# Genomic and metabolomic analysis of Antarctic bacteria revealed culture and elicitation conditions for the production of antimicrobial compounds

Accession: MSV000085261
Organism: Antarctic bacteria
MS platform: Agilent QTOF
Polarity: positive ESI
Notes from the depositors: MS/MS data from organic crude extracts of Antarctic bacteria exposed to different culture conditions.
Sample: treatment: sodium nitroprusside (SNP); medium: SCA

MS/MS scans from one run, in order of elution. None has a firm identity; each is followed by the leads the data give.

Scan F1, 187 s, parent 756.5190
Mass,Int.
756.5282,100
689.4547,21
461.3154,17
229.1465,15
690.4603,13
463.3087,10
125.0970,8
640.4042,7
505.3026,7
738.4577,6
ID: By mass alone: 125.0970 C8H13O+. Candidate ion formulas, none certain: C41H74NO11+ (score 0.09, explains 85%). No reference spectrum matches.

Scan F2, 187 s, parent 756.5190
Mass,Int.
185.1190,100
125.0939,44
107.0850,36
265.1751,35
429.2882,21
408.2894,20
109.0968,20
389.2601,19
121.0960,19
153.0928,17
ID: Tentative composition C41H75NO9P+. A better scan would help confirm this. Estimated probability 0.71.
Peak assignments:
  107.0850 C8H11+

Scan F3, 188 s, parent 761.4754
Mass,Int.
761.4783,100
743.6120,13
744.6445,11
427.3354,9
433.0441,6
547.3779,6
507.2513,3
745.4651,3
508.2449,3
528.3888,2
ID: Ion formula C41H70NaO11+; adduct and structure open. Another ion of the same compound would help confirm this.

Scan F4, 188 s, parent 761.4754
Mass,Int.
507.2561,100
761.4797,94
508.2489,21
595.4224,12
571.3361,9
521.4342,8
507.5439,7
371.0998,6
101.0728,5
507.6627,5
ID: Tentatively COCC1(O)OC(C2CC(C)C(C3(C)CCC(C4(C)CC(C)C5(OC(CC6CCC(C)C(C(C)C(=O)O)O6)CC(OC)C5C)O4)O3)O2)C(C)CC1C or a related isomer (C41H70O11, [M+Na]+). Another ion of the same compound would help confirm this. Estimated probability 0.51.
Peak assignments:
  595.4224 C34H59O8+
  761.4797 C41H70NaO11+ precursor

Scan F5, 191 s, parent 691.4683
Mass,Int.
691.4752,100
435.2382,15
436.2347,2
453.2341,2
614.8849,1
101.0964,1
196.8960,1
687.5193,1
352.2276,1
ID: Tentative composition C40H65O9+. The selected precursor is its M+2 isotope peak. Estimated probability 0.55.

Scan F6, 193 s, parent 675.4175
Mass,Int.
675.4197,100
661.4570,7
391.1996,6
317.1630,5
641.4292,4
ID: Tentative composition C40H60NaO7+. A better scan would help confirm this.

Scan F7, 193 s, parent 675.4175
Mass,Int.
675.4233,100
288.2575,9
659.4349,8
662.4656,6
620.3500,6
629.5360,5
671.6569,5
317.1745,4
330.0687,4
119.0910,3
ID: Tentative composition C40H60NaO7+. A better scan would help confirm this.

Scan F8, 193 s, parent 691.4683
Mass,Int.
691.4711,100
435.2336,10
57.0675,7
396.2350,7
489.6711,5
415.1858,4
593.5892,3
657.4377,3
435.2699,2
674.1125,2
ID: Tentative composition C40H65O9+. The selected precursor is its M+2 isotope peak.
